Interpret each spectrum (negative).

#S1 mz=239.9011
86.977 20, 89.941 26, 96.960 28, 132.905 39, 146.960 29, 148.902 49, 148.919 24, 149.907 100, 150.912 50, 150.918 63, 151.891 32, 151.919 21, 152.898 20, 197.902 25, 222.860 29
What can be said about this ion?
Reads as inorganic or metal-containing ion. This scan alone may not settle the call. It comes off at 14.0 min. CE 15.

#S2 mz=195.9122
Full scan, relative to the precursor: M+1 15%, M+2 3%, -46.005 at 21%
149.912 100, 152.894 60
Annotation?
Ion formula probably C5HCl3NO-. This scan alone may not settle the call. Much of the strong signal is not assigned to this ion. It comes off at 14.8 min. CE 15.

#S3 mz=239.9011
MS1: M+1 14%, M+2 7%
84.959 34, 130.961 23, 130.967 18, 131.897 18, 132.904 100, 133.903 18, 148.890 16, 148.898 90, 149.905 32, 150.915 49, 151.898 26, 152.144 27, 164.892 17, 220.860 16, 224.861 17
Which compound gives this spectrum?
Reads as inorganic or metal-containing ion. This scan alone may not settle the call. It comes off at 14.5 min. CE 15.

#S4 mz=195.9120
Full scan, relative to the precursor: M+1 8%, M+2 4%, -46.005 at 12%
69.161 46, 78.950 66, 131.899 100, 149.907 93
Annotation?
Ion formula probably C5HCl3NO-. This scan alone may not settle the call. Much of the strong signal is not assigned to this ion. It comes off at 14.9 min. CE 15.

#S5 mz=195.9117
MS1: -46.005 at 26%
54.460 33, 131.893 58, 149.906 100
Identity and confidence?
Probably not a sample metabolite as such: iron adduct ion, FeC2H4O5S-. It comes off at 14.5 min. CE 15.

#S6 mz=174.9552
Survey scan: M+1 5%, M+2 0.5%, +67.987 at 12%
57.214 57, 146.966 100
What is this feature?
Reads as inorganic or metal-containing ion. This scan alone may not settle the call. It comes off at 14.0 min. CE 15.

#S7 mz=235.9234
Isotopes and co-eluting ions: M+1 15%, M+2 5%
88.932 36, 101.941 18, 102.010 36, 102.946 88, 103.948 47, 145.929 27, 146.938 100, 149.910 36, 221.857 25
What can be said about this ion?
Reads as inorganic or metal-containing ion. It comes off at 14.3 min. CE 15.

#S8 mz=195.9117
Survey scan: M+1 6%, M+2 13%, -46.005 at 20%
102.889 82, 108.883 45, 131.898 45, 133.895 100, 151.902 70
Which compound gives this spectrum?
Ion formula probably C5HCl3NO-. This scan alone may not settle the call. Much of the strong signal is not assigned to this ion. It comes off at 14.2 min. CE 15.

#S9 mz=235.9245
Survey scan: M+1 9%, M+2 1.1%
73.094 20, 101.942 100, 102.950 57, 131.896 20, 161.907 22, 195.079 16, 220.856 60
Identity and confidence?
Reads as inorganic or metal-containing ion. This scan alone may not settle the call. It comes off at 14.9 min. CE 15.

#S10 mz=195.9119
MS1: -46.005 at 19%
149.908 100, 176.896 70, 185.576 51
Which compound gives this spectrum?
The ion is C5HCl3NO-. This scan alone may not settle the call. Much of the strong signal is not assigned to this ion. It comes off at 14.1 min. CE 15.

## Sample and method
Acquired on: Waters SYNAPT G2-S
